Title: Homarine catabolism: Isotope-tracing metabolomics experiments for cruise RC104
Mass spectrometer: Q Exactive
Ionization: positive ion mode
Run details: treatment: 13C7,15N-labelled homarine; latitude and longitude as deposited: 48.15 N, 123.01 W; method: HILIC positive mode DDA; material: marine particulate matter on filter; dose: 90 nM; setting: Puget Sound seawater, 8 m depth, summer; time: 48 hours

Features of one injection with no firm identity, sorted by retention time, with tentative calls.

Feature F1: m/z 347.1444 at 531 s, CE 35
184.0843 : 0.03 C8H12N2O3+•
197.0920 : 0.02 C9H13N2O3+
213.0868 : 0.02 C9H13N2O4+
228.1103 : 0.04 C10H16N2O4+•
229.1181 : 0.04 C10H17N2O4+
244.1055 : 0.04 C10H16N2O5+•
245.0898 : 0.01 C10H15NO6+•
255.0972 : 0.04
257.1130 : 0.04 C11H17N2O5+
258.1208 : 0.01 C11H18N2O5+•
269.1131 : 0.08 C12H17N2O5+
270.1213 : 0.03 C12H18N2O5+•
279.0970 : 0.02
288.1313 : 0.10
314.1101 : 0.04
317.1343 : 0.03 C13H21N2O7+
332.1216 : 0.01 C13H20N2O8+•
347.1445 : 1.00 C14H23N2O8+ precursor
ID: Likely formula C14H22N2O8 ([M+H]+, ion C14H23N2O8+). Class: Carboxylic acids and derivatives.
Possible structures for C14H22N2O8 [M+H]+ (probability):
- Porphyra-334, COC1=C(NC(C(=O)O)C(C)O)CC(O)(CO)CC1=NCC(=O)O (0.12)
- not listed (0.88)

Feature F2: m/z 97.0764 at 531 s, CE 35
56.0503 : 0.03 C3H6N+
56.9655 : 0.02
70.0659 : 0.01 C4H8N+
97.0765 : 1.00 C5H9N2+ precursor
ID: Ion formula probably C5H9N2+.

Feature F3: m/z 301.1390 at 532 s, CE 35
138.0551 : 0.01 C7H8NO2+
163.0504 : 0.02 C8H7N2O2+
165.0659 : 0.05 C8H9N2O2+
191.0815 : 0.01 C10H11N2O2+
193.0970 : 0.03 C10H13N2O2+
209.0557 : 0.06
213.0870 : 0.11 C9H13N2O4+
237.0865 : 0.03
242.1258 : 0.05 C11H18N2O4+•
253.1179 : 0.02
254.9050 : 0.08
257.0768 : 0.16 C10H13N2O6+
272.9156 : 0.02
277.8871 : 0.02
277.9209 : 0.03
278.8848 : 0.03
286.1156 : 0.11
301.1391 : 1.00 C13H21N2O6+ precursor
ID: Likely formula C13H20N2O6 ([M+H]+, ion C13H21N2O6+). Class: Carboxylic acids and derivatives.

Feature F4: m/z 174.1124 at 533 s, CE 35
114.0914 : 0.01 C6H12NO+
128.1069 : 0.01 C7H14NO+
174.1124 : 1.00 C8H16NO3+ precursor
ID: Likely formula C8H15NO3 ([M+H]+, ion C8H16NO3+). A better scan would help confirm this.

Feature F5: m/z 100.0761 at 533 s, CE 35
55.0550 : 0.02 C4H7+
57.0706 : 0.02 C4H9+
58.0295 : 0.03 C2H4NO+
58.0659 : 0.01 C3H8N+
69.0342 : 0.09 C4H5O+
71.0497 : 0.01 C4H7O+
72.0450 : 0.07 C3H6NO+
72.0814 : 0.02 C4H10N+
78.9060 : 0.01
82.0657 : 0.03 C5H8N+
83.0245 : 0.01
83.0497 : 0.01 C5H7O+
83.0861 : 0.03
100.0761 : 1.00 C5H10NO+ precursor
ID: Likely formula C5H9NO ([M+H]+, ion C5H10NO+).
Possible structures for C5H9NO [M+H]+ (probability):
- Butyl isocyanate, CCCCN=C=O (0.16)
- 4-ethylazetidin-2-one, CCC1CC(=O)N1 (0.07)
- not listed (0.77)

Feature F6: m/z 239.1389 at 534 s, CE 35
56.0503 : 0.15 C3H6N+
58.0658 : 0.05 C3H8N+
110.0604 : 0.03
148.1120 : 0.11 C10H14N+
164.1069 : 0.07 C10H14NO+
165.1387 : 0.11 C10H17N2+
166.1227 : 0.08 C10H16NO+
176.1070 : 0.12 C11H14NO+
192.9894 : 0.46
193.1335 : 0.90 C11H17N2O+
194.1173 : 0.05 C11H16NO2+
210.9999 : 0.47
212.1281 : 0.17 C11H18NO3+
215.9722 : 0.08
216.0054 : 0.21
221.1284 : 0.23 C12H17N2O2+
234.0158 : 0.25
239.1387 : 1.00 C12H19N2O3+ precursor
ID: Ion formula probably C12H19N2O3+.

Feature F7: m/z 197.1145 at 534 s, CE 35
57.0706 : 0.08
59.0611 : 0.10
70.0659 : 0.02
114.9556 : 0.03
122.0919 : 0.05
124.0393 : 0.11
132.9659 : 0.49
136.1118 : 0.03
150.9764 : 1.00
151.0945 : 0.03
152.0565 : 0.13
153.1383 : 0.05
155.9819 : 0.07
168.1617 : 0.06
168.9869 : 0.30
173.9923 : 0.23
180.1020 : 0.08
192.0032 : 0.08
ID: Fragments with one fitting formula: 124.0393 C6H6NO2+. Formula: undetermined. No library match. The spectrum may be mixed.

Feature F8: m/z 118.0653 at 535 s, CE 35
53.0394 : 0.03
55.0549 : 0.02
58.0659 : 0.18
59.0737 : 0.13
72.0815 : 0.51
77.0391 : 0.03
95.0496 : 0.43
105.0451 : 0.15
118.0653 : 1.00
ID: The ion is C8H8N+.

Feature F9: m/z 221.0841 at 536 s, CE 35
57.0342 : 0.07 C3H5O+
61.0290 : 0.03
71.0498 : 0.11 C4H7O+
74.0606 : 0.04
81.0341 : 0.05 C5H5O+
99.0445 : 1.00 C5H7O2+
117.0548 : 0.64 C5H9O3+
120.0657 : 0.03
159.0651 : 0.89 C7H11O4+
161.0957 : 0.03
162.0992 : 0.14
198.0008 : 0.02
215.0532 : 0.17
221.0840 : 0.05 C9H17O4S+ precursor
ID: Likely formula C9H17O4S ([M]+, ion C9H17O4S+).
Possible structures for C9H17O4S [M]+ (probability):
- CC(=O)OC(CC[S+](C)C)CC(=O)O (in silico) (0.09)
- CC(=O)OCC(C[S+](C)C)OC(C)=O (in silico) (0.05)
- COC(=O)CC(C[S+](C)C)OC(C)=O (in silico) (0.04)
- not listed (0.82)

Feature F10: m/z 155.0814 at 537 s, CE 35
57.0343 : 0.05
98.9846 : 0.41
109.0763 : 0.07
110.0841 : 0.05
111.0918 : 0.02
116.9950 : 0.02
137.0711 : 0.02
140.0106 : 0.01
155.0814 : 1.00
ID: Likely formula C7H10N2O2 ([M+H]+, ion C7H11N2O2+).

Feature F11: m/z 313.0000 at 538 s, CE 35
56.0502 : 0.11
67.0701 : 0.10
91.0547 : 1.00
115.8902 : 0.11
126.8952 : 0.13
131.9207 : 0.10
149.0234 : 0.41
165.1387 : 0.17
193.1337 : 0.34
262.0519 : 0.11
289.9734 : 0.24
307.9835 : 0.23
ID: Fragments with one fitting formula: 149.0234 C8H5O3+, 91.0547 C7H7+. Formula: undetermined. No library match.

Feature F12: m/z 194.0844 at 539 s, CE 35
58.0659 : 0.10 C3H8N+
59.0498 : 0.02
70.0656 : 0.01
71.0736 : 0.08
72.0814 : 0.66 C4H10N+
107.0495 : 0.02
123.0111 : 0.20 C3H7O3S+
135.0440 : 0.36
141.0214 : 0.04
147.0803 : 0.04
194.0845 : 1.00 C7H16NO3S+ precursor
ID: Ion formula probably C7H16NO3S+.

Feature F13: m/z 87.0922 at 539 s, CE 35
53.0393 : 0.03
58.0659 : 0.02
70.0658 : 1.00 C4H8N+
87.0922 : 0.29 C4H11N2+ precursor
ID: Likely formula C4H10N2 ([M+H]+, ion C4H11N2+).

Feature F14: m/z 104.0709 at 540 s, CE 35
57.0342 : 0.04
58.0659 : 1.00 C3H8N+
86.0606 : 0.15 C4H8NO+
104.0710 : 0.41 C4H10NO2+ precursor
ID: Tentatively 3-aminoisobutanoic acid, CC(CN)C(=O)O or a related isomer (C4H9NO2, [M+H]+).
Possible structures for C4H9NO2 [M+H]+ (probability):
- 3-aminoisobutanoic acid, CC(CN)C(=O)O (0.18)
- not listed (0.82)

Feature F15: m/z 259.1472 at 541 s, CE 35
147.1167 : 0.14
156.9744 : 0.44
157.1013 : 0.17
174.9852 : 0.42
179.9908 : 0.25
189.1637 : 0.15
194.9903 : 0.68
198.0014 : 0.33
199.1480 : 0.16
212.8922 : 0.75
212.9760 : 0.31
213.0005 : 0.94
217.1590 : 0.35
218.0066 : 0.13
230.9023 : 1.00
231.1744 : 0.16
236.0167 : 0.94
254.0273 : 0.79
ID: Fragments with one fitting formula: 157.1013 C12H13+. Formula: undetermined. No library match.

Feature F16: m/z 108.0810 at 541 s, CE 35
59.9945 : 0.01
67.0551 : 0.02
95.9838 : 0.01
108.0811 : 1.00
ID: Ion formula probably C7H10N+.

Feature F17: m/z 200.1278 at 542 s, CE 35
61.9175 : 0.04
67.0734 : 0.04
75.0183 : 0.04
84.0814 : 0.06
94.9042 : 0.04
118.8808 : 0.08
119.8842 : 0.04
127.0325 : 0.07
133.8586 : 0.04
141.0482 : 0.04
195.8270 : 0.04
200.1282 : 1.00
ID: Ion formula probably C10H18NO3+. A better scan would help confirm this.

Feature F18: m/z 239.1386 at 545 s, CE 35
56.0502 : 0.19 C3H6N+
110.0605 : 0.04 C6H8NO+
148.1118 : 0.08 C10H14N+
149.0961 : 0.04 C10H13O+
164.1069 : 0.05 C10H14NO+
165.1387 : 0.16 C10H17N2+
166.1226 : 0.08 C10H16NO+
176.1068 : 0.12 C11H14NO+
192.9894 : 0.27
193.1335 : 0.85 C11H17N2O+
194.1174 : 0.05 C11H16NO2+
210.9999 : 0.25
212.1280 : 0.17 C11H18NO3+
215.9496 : 0.07
216.0051 : 0.13
221.1283 : 0.19 C12H17N2O2+
234.0159 : 0.12
239.1391 : 1.00 C12H19N2O3+ precursor
ID: Ion formula probably C12H19N2O3+.

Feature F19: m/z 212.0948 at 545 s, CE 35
58.0659 : 0.01 C3H8N+
59.0499 : 0.01 C3H7O+
72.0815 : 0.05 C4H10N+
88.0761 : 0.01 C4H10NO+
90.0919 : 0.11 C4H12NO+
123.0112 : 0.09 C3H7O3S+
168.0689 : 0.04 C5H14NO3S+
212.0950 : 1.00 C7H18NO4S+ precursor
ID: The ion is C7H18NO4S+. Class: Organic sulfonic acids and derivatives.
Possible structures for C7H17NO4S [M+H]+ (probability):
- C[N+](C)(CCO)CCCS(=O)(=O)[O-] (0.30)
- not listed (0.70)

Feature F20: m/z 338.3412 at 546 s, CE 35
55.0550 : 0.09 C4H7+
57.0707 : 0.19 C4H9+
69.0706 : 0.33 C5H9+
71.0863 : 0.18 C5H11+
81.0705 : 0.15 C6H9+
83.0861 : 0.30 C6H11+
95.0861 : 0.15 C7H11+
97.1016 : 0.25 C7H13+
100.0762 : 0.08 C5H10NO+
109.1016 : 0.11 C8H13+
111.0808 : 0.07 C7H11O+
111.1172 : 0.10 C8H15+
114.0917 : 0.08 C6H12NO+
121.1014 : 0.09 C9H13+
135.1169 : 0.09 C10H15+
303.3042 : 0.13
321.3153 : 0.21 C22H41O+
338.3415 : 1.00 C22H44NO+ precursor
ID: Likely formula C22H43NO ([M+H]+, ion C22H44NO+). Class: Fatty Acyls.

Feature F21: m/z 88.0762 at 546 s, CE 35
53.0394 : 0.03
58.0659 : 0.07 C3H8N+
60.0451 : 0.03
63.9416 : 0.02
70.0658 : 0.87 C4H8N+
71.0498 : 0.07 C4H7O+
71.0692 : 0.09
81.0500 : 0.03
88.0762 : 1.00 C4H10NO+ precursor
ID: Likely formula C4H9NO ([M+H]+, ion C4H10NO+).
Possible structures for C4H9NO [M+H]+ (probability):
- 2-methylazetidin-2-ol, CC1(O)CCN1 (0.04)
- 3-aminobut-3-en-2-ol, C=C(N)C(C)O (0.04)
- 1-imino-2-methylpropan-2-ol, CC(C)(O)C=N (0.03)
- not listed (0.89)

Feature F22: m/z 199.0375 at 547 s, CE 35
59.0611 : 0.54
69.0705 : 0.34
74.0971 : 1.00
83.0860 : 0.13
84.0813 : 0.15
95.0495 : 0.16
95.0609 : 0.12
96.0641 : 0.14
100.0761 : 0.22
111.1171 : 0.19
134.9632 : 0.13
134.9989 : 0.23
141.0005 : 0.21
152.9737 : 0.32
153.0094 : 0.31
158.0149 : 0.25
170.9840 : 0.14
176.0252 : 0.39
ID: Fragments with one fitting formula: 95.0609 C5H7N2+, 95.0495 C6H7O+. Formula: undetermined. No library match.

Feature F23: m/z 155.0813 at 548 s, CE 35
98.9846 : 0.04
109.0763 : 0.06 C6H9N2+
110.0842 : 0.05
111.0920 : 0.02 C6H11N2+
137.0711 : 0.02 C7H9N2O+
155.0815 : 1.00 C7H11N2O2+ precursor
ID: Likely formula C7H10N2O2 ([M+H]+, ion C7H11N2O2+).
Possible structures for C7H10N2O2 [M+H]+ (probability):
- 2-(3,5-dimethylimidazol-4-yl)acetic acid, Cc1ncn(C)c1CC(=O)O (0.10)
- not listed (0.90)

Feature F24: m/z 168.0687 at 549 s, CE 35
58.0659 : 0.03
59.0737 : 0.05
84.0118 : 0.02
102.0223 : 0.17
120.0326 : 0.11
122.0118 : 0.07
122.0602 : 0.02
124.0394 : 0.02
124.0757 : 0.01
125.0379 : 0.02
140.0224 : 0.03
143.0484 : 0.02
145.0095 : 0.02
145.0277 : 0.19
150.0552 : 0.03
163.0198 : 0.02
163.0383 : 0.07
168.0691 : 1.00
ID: The ion is C5H14NO3S+. A better scan would help confirm this. The spectrum may be mixed.

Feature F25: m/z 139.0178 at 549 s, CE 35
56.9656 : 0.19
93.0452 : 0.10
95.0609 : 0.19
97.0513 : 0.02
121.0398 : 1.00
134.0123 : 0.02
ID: Likely calcium adduct ion: CaC4H7N2O+. A better scan would help confirm this.
